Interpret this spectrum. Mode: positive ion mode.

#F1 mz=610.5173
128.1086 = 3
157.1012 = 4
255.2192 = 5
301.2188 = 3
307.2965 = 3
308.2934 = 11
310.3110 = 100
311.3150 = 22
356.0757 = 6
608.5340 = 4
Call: Tentative composition C40H68NO3+. Observed at 609 s.
Peak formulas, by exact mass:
308.2934 C20H38NO+
310.3110 C20H40NO+

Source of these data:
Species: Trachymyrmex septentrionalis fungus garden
Acquired on: maXis
Method: C18 UHPLC, maXis Q-TOF ESI
Extract: DCM:MeOH 2:1
Material: fungus garden
Project: 20180213 NSF FGA metadata MassIVE
